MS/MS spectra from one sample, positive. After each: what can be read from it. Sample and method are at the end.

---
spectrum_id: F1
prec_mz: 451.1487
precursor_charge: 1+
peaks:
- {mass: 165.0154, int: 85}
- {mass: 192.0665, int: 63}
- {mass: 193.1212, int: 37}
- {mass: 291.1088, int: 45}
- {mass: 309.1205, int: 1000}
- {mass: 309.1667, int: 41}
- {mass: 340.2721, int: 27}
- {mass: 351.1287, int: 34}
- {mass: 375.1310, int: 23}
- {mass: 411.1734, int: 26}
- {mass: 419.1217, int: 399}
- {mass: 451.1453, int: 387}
Ion formula probably C22H24N2NaO7+. Retention time: 6.0 min.
Peaks:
  165.0154 C6H6NaO4+
  291.1088 C16H16N2NaO2+ (C6H8O5 lost)
  419.1217 C21H20N2NaO6+ (CH4O lost)
  451.1453 C22H24N2NaO7+ precursor

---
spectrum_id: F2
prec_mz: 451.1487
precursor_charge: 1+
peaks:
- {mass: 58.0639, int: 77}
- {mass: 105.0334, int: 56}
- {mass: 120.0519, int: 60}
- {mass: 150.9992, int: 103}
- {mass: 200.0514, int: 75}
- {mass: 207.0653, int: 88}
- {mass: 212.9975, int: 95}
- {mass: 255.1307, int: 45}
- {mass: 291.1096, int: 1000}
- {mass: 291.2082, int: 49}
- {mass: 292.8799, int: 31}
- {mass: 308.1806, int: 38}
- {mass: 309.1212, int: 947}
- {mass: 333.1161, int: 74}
Ion C22H24N2NaO7+, likely [M+Na]+ of C22H24N2O7; structure open. Retention time: 6.0 min.
Peaks:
  58.0639 C3H8N+
  105.0334 C7H5O+
  200.0514 C6H11NNaO5+
  207.0653 C11H11O4+
  291.1096 C16H16N2NaO2+ (C6H8O5 lost)

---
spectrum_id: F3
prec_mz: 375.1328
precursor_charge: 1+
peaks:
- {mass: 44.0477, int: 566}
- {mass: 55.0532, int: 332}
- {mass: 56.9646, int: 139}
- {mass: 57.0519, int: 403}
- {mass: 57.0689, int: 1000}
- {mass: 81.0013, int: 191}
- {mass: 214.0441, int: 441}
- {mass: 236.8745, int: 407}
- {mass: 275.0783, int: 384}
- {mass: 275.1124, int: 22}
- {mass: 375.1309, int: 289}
Ion formula probably C20H20N2NaO4+. Another ion of the same compound would help confirm this. Much of the strong signal is not assigned to this ion. Retention time: 6.0 min.

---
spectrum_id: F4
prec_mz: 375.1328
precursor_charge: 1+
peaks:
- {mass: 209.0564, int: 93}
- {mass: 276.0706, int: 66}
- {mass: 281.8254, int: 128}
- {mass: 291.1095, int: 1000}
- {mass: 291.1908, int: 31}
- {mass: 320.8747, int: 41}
Ion C20H20N2NaO4+, likely [M+Na]+ of C20H20N2O4; structure open. Another ion of the same compound would help confirm this. Retention time: 6.0 min.
Peaks:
  291.1095 C16H16N2NaO2+ (C4H4O2 lost)

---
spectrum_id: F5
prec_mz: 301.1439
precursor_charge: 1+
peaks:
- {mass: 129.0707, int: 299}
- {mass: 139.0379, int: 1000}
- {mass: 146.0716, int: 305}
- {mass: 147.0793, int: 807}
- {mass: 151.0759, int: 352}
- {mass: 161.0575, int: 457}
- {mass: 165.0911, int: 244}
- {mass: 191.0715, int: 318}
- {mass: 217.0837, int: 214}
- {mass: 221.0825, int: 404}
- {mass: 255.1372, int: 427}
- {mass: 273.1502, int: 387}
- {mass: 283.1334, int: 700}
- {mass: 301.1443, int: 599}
Ion formula probably C18H21O4+. May be an in-source fragment. Retention time: 6.1 min.
Peaks:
  139.0379 C7H7O3+ (C11H14O lost)
  146.0716 C10H10O+•
  147.0793 C10H11O+ (C8H10O3 lost)
  151.0759 C9H11O2+ (C9H10O2 lost)
  165.0911 C10H13O2+ (C8H8O2 lost)
  217.0837 C13H13O3+ (C5H8O lost)
  255.1372 C17H19O2+ (CH2O2 lost)
  283.1334 C18H19O3+ (H2O lost)
  301.1443 C18H21O4+ precursor

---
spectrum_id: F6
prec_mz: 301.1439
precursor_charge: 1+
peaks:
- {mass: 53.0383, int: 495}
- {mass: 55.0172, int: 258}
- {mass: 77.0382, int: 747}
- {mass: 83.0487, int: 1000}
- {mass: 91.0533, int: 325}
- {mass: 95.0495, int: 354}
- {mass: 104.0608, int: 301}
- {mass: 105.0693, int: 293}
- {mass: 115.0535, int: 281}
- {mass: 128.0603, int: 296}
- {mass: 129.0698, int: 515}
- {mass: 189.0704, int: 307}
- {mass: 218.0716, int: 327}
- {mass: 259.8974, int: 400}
Ion formula C18H21O4+; adduct and structure open. A better scan would help confirm this. Retention time: 6.1 min.
Peaks:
  53.0383 C4H5+
  55.0172 C3H3O+
  77.0382 C6H5+
  83.0487 C5H7O+
  91.0533 C7H7+
  95.0495 C6H7O+
  104.0608 C8H8+•
  105.0693 C8H9+ (C10H12O4 lost)
  115.0535 C9H7+ (C9H14O4 lost)
  129.0698 C10H9+ (C8H12O4 lost)
  189.0704 C15H9+ (C3H12O4 lost)
  218.0716 C16H10O+•

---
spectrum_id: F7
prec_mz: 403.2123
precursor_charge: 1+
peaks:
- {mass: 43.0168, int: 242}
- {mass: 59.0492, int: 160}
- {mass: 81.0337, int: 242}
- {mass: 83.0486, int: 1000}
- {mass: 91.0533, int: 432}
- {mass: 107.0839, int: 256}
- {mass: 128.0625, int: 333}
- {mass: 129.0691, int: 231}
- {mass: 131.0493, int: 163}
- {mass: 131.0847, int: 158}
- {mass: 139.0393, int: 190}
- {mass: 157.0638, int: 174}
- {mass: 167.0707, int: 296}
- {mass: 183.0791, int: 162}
[M+H]+ of C23H30O6; probably Citreoviridin, COc1cc(=O)oc(C=CC=CC=CC(C)=CC2(C)OC(C)C(C)(O)C2O)c1C or a near isomer. Retention time: 6.1 min.
Candidates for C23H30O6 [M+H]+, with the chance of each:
  Citreoviridin, COc1cc(=O)oc(C=CC=CC=CC(C)=CC2(C)OC(C)C(C)(O)C2O)c1C: 48%
  Citreoviridin 1b, COc1cc(C=CC=CC=CC(C)=CC2(C)OC(C)C(C)(O)C2O)oc(=O)c1C: 23%
  COc1cc(=O)oc(C2(C)OC2C(C)=CC(C)=CC2(C)OC(C)C3(C)OC23)c1C: 7%
  none of these: 22%
Peaks:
  43.0168 C2H3O+
  59.0492 C3H7O+
  81.0337 C5H5O+
  83.0486 C5H7O+
  91.0533 C7H7+
  128.0625 C10H8+•
  129.0691 C10H9+
  131.0493 C9H7O+
  131.0847 C10H11+
  139.0393 C7H7O3+
  157.0638 C11H9O+
  167.0707 C9H11O3+
  183.0791 C13H11O+

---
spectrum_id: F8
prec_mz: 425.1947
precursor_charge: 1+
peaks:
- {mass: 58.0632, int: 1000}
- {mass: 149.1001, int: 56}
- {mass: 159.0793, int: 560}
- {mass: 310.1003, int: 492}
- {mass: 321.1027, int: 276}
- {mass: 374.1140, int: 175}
Ion formula C23H30NaO6+; adduct and structure open. Another ion of the same compound would help confirm this. Much of the strong signal is not assigned to this ion. Retention time: 6.2 min.

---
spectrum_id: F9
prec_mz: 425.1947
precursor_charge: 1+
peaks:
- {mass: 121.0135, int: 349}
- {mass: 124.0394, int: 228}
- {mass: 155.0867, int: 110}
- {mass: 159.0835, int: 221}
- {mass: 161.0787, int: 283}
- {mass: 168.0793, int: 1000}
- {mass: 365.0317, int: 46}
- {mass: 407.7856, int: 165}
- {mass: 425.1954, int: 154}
Ion formula C23H30NaO6+; adduct and structure open. Another ion of the same compound would help confirm this. Retention time: 6.2 min.

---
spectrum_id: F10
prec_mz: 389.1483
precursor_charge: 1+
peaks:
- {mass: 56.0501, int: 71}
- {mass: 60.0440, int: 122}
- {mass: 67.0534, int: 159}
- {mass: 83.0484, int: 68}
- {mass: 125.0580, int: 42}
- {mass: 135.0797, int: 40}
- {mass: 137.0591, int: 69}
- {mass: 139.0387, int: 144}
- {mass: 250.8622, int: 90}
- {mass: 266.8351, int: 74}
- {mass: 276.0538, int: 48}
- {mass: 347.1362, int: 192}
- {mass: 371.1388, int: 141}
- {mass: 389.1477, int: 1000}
Ion formula probably C21H22N2NaO4+. Another ion of the same compound would help confirm this. Retention time: 6.2 min.
Peaks:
  56.0501 C3H6N+
  60.0440 C2H6NO+
  67.0534 C5H7+
  83.0484 C5H7O+
  125.0580 C5H10NaO2+
  135.0797 C9H11O+
  137.0591 C8H9O2+
  139.0387 C7H7O3+
  347.1362 C19H20N2NaO3+ (C2H2O lost)
  389.1477 C21H22N2NaO4+ precursor

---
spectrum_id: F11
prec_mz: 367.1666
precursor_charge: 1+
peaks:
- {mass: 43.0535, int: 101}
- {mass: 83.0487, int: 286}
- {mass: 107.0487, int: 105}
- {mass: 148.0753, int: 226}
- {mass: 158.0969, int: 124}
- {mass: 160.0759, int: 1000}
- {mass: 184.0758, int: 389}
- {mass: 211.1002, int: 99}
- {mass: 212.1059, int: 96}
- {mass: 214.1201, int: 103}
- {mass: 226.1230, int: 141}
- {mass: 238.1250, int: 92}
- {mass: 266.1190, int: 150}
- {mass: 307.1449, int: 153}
Small ions: 158.0969 C11H12N+, 43.0535 C3H7+. Formula candidates: C13H27N4O6S+ (100% of fragment height). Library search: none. Retention time: 6.3 min.

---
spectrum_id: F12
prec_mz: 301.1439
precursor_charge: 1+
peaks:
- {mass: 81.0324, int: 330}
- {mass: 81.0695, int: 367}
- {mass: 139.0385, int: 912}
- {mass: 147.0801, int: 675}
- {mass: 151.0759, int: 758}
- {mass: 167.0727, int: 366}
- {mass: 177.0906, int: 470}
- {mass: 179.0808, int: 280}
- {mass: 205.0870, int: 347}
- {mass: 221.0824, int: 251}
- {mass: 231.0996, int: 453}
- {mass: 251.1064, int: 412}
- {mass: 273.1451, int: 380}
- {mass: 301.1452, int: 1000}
The ion at 151.0759 would be the monomer if this is a proton-bound dimer. Mass differences fit CO to 273.1451. Small ions: 151.0759 C9H11O2+, 81.0695 C6H9+. No formula scored well. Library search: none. Retention time: 6.3 min.

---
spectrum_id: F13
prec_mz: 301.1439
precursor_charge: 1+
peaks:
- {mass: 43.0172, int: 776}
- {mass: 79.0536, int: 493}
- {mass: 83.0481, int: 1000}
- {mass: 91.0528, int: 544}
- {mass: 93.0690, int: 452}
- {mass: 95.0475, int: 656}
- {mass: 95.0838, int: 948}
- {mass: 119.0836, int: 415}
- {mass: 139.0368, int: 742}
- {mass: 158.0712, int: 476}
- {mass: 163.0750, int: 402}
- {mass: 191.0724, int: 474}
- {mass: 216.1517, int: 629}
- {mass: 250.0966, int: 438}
Ion formula C18H21O4+; adduct and structure open. A better scan would help confirm this. Retention time: 6.3 min.
Peaks:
  43.0172 C2H3O+
  79.0536 C6H7+
  83.0481 C5H7O+
  91.0528 C7H7+
  93.0690 C7H9+
  158.0712 C11H10O+•
  163.0750 C10H11O2+ (C8H10O2 lost)
  216.1517 C15H20O+•
  250.0966 C17H14O2+•

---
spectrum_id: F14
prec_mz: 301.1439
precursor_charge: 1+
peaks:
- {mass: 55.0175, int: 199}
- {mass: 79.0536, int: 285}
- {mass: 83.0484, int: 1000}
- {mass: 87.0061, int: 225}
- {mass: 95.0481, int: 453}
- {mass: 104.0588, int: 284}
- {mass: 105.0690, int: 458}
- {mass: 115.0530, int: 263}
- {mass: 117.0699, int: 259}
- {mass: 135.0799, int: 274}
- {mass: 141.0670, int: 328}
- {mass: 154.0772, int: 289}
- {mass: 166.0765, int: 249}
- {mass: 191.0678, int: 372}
Ion formula probably C18H21O4+. May be an in-source fragment. Retention time: 6.3 min.
Peaks:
  55.0175 C3H3O+
  79.0536 C6H7+
  83.0484 C5H7O+
  95.0481 C6H7O+
  105.0690 C8H9+ (C10H12O4 lost)
  115.0530 C9H7+ (C9H14O4 lost)
  117.0699 C9H9+ (C9H12O4 lost)
  135.0799 C9H11O+ (C9H10O3 lost)
  154.0772 C12H10+•
  166.0765 C13H10+•

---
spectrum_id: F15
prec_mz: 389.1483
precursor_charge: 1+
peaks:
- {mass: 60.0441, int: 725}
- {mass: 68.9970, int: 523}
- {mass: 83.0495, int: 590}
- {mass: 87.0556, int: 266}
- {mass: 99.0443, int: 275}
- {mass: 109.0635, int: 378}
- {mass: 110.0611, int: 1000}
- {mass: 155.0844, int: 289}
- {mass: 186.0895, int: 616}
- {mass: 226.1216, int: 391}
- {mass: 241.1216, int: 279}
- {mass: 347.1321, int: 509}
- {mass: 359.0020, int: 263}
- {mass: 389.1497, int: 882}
Small ions: 99.0443 C5H7O2+, 87.0556 C3H7N2O+, 83.0495 C5H7O+, 60.0441 C2H6NO+. No formula scored well. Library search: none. Retention time: 6.3 min.

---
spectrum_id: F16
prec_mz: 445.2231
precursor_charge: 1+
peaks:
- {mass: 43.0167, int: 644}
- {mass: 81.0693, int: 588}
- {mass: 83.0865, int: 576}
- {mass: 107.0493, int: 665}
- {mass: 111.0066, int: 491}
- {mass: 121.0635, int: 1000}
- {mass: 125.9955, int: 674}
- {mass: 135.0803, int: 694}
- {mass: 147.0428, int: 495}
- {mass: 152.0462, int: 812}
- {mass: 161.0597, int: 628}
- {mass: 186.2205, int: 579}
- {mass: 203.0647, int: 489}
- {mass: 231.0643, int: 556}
Ion formula probably C25H33O7+. Retention time: 6.3 min.
Peaks:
  43.0167 C2H3O+
  81.0693 C6H9+
  83.0865 C6H11+
  107.0493 C7H7O+
  111.0066 C5H3O3+
  121.0635 C8H9O+
  135.0803 C9H11O+
  147.0428 C9H7O2+
  152.0462 C8H8O3+•
  161.0597 C10H9O2+
  231.0643 C13H11O4+

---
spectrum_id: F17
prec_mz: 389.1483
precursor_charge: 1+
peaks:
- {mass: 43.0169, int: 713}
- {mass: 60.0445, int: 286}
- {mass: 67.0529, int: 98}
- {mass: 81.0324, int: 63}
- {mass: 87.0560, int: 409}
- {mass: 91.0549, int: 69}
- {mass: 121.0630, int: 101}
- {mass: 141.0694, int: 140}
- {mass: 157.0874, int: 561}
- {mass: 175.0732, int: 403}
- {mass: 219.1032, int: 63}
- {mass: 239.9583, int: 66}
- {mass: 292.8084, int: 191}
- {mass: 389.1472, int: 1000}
Ion C21H22N2NaO4+, likely [M+Na]+ of C21H22N2O4; structure open. Likely class: Isoindoles and derivatives. Another ion of the same compound would help confirm this. Retention time: 6.3 min.
Peaks:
  43.0169 C2H3O+
  60.0445 C2H6NO+
  67.0529 C5H7+
  81.0324 C5H5O+
  87.0560 C3H7N2O+
  91.0549 C7H7+
  121.0630 C6H10NaO+
  141.0694 C11H9+
  157.0874 C11H11N+•
  175.0732 C9H12NaO2+
  389.1472 C21H22N2NaO4+ precursor

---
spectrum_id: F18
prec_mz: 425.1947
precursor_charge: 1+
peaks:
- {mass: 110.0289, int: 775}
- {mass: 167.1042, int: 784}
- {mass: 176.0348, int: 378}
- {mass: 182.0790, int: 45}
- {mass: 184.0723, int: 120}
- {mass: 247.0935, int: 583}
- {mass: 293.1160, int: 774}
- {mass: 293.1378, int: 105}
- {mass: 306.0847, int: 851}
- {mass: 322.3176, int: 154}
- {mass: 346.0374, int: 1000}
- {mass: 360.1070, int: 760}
Ion C23H30NaO6+, likely [M+Na]+ of C23H30O6; structure open. Another ion of the same compound would help confirm this. Retention time: 6.3 min.
Peaks:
  167.1042 C8H16NaO2+
  184.0723 C9H12O4+•
  247.0935 C12H16NaO4+ (C11H14O2 lost)
  293.1160 C17H18NaO3+ (C6H12O3 lost)
  293.1378 C16H21O5+ (C7H9NaO lost)

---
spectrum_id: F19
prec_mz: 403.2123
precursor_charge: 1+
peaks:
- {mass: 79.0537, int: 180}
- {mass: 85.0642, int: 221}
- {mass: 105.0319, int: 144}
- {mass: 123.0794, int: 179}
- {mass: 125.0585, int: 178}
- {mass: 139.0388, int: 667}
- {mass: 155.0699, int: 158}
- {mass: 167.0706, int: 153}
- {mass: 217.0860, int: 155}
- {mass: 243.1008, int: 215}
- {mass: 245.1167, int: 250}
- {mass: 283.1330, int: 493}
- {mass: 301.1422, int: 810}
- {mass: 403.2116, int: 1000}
[M+H]+ of C23H30O6; a weak lead is Citreoviridin, COc1cc(=O)oc(C=CC=CC=CC(C)=CC2(C)OC(C)C(C)(O)C2O)c1C or something close to it. Retention time: 6.3 min.
Candidates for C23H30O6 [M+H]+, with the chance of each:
  Citreoviridin, COc1cc(=O)oc(C=CC=CC=CC(C)=CC2(C)OC(C)C(C)(O)C2O)c1C: 26%
  none of these: 74%
Peaks:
  79.0537 C6H7+
  85.0642 C5H9O+
  105.0319 C7H5O+
  123.0794 C8H11O+
  125.0585 C7H9O2+
  139.0388 C7H7O3+
  155.0699 C8H11O3+
  167.0706 C9H11O3+
  217.0860 C13H13O3+ (C10H18O3 lost)
  243.1008 C15H15O3+ (C8H16O3 lost)
  245.1167 C15H17O3+ (C8H14O3 lost)
  283.1330 C18H19O3+ (C5H12O3 lost)
  301.1422 C18H21O4+ (C5H10O2 lost)
  403.2116 C23H31O6+ precursor

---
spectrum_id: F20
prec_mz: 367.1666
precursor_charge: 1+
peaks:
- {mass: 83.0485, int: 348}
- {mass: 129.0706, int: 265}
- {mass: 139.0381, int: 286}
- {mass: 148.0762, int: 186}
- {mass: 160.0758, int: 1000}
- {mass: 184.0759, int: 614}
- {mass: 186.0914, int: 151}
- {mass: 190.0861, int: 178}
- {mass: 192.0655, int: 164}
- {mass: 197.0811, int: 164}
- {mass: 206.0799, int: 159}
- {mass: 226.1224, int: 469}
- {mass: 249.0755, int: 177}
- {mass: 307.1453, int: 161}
Formula candidates: C21H23N2O4+ (96% of fragment height). Top candidate: [M+H]+ of C21H22N2O4. Under C21H23N2O4+: main product ions: 307.1453 C19H19N2O2+, 226.1224 C15H16NO+, 206.0799 C11H12NO3+, 197.0811 C10H13O4+, 192.0655 C10H10NO3+, 190.0861 C11H12NO2+, 186.0914 C12H12NO+, 184.0759 C12H10NO+, 160.0758 C10H10NO+, 148.0762 C9H10NO+, 139.0381 C7H7O3+, 129.0706 C10H9+, 83.0485 C5H7O+. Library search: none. Retention time: 6.3 min.

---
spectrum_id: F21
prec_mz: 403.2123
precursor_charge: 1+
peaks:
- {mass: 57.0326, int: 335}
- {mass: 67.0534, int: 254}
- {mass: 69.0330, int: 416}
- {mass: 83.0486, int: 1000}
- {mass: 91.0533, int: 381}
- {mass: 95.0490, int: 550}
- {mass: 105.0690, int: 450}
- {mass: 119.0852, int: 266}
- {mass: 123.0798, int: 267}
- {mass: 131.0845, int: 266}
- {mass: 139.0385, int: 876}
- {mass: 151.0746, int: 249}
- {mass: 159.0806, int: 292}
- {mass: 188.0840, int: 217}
[M+H]+ of C23H30O6; probably Citreoviridin, COc1cc(=O)oc(C=CC=CC=CC(C)=CC2(C)OC(C)C(C)(O)C2O)c1C or a near isomer. Retention time: 6.3 min.
Candidates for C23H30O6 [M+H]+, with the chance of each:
  Citreoviridin, COc1cc(=O)oc(C=CC=CC=CC(C)=CC2(C)OC(C)C(C)(O)C2O)c1C: 48%
  COc1cc(=O)oc(C2(C)OC2C(C)=CC(C)=CC2(C)OC(C)C3(C)OC23)c1C: 13%
  Citreoviridin 1b, COc1cc(C=CC=CC=CC(C)=CC2(C)OC(C)C(C)(O)C2O)oc(=O)c1C: 9%
  none of these: 30%
Peaks:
  57.0326 C3H5O+
  67.0534 C5H7+
  69.0330 C4H5O+
  83.0486 C5H7O+
  91.0533 C7H7+
  95.0490 C6H7O+
  105.0690 C8H9+
  119.0852 C9H11+
  123.0798 C8H11O+
  131.0845 C10H11+
  139.0385 C7H7O3+
  151.0746 C9H11O2+
  159.0806 C11H11O+
  188.0840 C12H12O2+•

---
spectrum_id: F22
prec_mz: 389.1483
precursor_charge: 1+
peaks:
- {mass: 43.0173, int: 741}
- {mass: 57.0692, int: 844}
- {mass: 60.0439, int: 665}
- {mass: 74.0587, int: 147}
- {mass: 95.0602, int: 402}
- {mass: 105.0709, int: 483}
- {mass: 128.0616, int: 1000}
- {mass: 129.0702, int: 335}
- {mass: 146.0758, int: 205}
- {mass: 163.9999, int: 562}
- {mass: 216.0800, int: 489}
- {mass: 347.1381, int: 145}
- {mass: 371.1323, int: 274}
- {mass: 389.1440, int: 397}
Ion C21H22N2NaO4+, likely [M+Na]+ of C21H22N2O4; structure open. Another ion of the same compound would help confirm this. Retention time: 6.4 min.
Peaks:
  43.0173 C2H3O+
  57.0692 C4H9+
  60.0439 C2H6NO+
  74.0587 C3H8NO+
  95.0602 C5H7N2+
  128.0616 C10H8+•
  129.0702 C10H9+
  216.0800 C16H10N+ (C5H12NNaO4 lost)
  389.1440 C21H22N2NaO4+ precursor

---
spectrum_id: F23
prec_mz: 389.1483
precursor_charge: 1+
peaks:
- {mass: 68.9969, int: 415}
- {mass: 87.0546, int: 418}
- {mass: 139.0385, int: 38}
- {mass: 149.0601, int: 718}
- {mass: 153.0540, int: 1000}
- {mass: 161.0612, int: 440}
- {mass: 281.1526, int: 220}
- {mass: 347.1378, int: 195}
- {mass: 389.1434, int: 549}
Ion C21H22N2NaO4+, likely [M+Na]+ of C21H22N2O4; structure open. Another ion of the same compound would help confirm this. Retention time: 6.4 min.
Peaks:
  68.9969 C3HO2+
  87.0546 C3H7N2O+
  149.0601 C9H9O2+
  153.0540 C8H9O3+
  281.1526 C19H21O2+ (C2HN2NaO2 lost)
  389.1434 C21H22N2NaO4+ precursor

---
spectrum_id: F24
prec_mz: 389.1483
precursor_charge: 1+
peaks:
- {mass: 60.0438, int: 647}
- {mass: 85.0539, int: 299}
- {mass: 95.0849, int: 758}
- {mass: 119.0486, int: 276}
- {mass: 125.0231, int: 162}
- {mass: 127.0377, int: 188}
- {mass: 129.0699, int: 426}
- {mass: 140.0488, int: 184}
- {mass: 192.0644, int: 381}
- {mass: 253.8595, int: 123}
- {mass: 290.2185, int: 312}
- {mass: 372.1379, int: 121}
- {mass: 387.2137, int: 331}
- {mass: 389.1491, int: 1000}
Ion C21H22N2NaO4+, likely [M+Na]+ of C21H22N2O4; structure open. Another ion of the same compound would help confirm this. Retention time: 6.4 min.
Peaks:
  60.0438 C2H6NO+
  95.0849 C7H11+
  119.0486 C8H7O+
  125.0231 C6H5O3+
  127.0377 C6H7O3+
  129.0699 C10H9+
  140.0488 C10H6N+
  192.0644 C10H10NO3+ (C11H12NNaO lost)
  389.1491 C21H22N2NaO4+ precursor

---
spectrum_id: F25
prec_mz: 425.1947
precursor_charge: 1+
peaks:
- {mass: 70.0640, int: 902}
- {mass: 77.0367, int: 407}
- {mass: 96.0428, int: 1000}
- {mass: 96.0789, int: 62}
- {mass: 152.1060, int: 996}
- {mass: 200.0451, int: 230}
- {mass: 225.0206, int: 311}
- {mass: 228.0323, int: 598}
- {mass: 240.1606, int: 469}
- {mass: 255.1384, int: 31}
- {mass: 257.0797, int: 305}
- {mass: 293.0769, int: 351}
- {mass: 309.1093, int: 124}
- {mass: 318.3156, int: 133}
Small ions: 70.0640 C4H8N+. Possible markers: 70.0640 (proline immonium). No formula scored well. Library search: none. Retention time: 6.4 min.

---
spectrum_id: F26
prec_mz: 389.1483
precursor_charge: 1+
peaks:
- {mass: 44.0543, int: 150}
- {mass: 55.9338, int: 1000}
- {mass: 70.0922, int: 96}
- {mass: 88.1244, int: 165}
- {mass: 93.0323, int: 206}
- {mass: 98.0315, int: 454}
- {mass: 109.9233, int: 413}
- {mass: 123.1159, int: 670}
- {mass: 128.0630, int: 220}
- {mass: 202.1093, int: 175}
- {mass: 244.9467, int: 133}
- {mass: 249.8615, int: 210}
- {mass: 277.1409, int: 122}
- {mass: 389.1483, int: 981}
Ion formula C21H22N2NaO4+; adduct and structure open. Another ion of the same compound would help confirm this. Much of the strong signal is not assigned to this ion. Retention time: 6.5 min.

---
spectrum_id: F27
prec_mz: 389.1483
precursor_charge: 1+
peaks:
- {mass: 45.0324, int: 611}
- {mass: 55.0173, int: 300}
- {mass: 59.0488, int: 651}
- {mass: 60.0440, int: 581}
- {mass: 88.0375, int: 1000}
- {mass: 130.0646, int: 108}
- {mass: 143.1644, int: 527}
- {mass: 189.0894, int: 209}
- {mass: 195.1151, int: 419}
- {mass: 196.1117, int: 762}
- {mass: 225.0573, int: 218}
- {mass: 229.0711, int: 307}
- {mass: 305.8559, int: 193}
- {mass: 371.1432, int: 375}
Ion C21H22N2NaO4+, likely [M+Na]+ of C21H22N2O4; structure open. Another ion of the same compound would help confirm this. Retention time: 6.5 min.
Peaks:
  45.0324 C2H5O+
  55.0173 C3H3O+
  59.0488 C3H7O+
  60.0440 C2H6NO+
  130.0646 C9H8N+
  189.0894 C12H13O2+
  196.1117 C14H14N+ (C7H8NNaO4 lost)

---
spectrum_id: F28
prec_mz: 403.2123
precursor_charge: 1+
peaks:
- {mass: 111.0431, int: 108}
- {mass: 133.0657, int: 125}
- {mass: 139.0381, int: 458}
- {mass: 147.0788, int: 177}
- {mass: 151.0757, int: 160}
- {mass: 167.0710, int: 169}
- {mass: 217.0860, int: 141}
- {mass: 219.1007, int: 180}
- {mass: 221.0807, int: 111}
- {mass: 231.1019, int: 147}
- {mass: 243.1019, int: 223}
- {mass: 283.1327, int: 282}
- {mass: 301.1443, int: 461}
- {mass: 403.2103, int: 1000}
[M+H]+ of C23H30O6; a weak lead is Citreoviridin, COc1cc(=O)oc(C=CC=CC=CC(C)=CC2(C)OC(C)C(C)(O)C2O)c1C or something close to it. Retention time: 6.5 min.
Candidates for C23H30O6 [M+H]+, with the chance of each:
  Citreoviridin, COc1cc(=O)oc(C=CC=CC=CC(C)=CC2(C)OC(C)C(C)(O)C2O)c1C: 12%
  Citreoviridin 1b, COc1cc(C=CC=CC=CC(C)=CC2(C)OC(C)C(C)(O)C2O)oc(=O)c1C: 11%
  CCC1OC2OC(C=CC=CC=Cc3oc(=O)cc(OC)c3C)CC2(C)C1(C)O (in silico): 5%
  none of these: 72%
Peaks:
  111.0431 C6H7O2+
  139.0381 C7H7O3+
  147.0788 C10H11O+
  151.0757 C9H11O2+
  217.0860 C13H13O3+ (C10H18O3 lost)
  219.1007 C13H15O3+ (C10H16O3 lost)
  221.0807 C12H13O4+ (C11H18O2 lost)
  231.1019 C14H15O3+ (C9H16O3 lost)
  243.1019 C15H15O3+ (C8H16O3 lost)
  283.1327 C18H19O3+ (C5H12O3 lost)
  301.1443 C18H21O4+ (C5H10O2 lost)
  403.2103 C23H31O6+ precursor

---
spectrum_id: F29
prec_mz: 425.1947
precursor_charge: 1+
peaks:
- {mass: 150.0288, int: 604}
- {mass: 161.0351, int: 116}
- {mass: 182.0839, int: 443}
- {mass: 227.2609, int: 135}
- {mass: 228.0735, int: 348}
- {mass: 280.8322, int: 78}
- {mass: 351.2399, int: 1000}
Ion formula C23H30NaO6+; adduct and structure open. Another ion of the same compound would help confirm this. Much of the strong signal is not assigned to this ion. Retention time: 6.5 min.

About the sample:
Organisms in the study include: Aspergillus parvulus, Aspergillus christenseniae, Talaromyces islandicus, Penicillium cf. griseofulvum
Instrument: 6545 Q-TOF LC/MS
Project: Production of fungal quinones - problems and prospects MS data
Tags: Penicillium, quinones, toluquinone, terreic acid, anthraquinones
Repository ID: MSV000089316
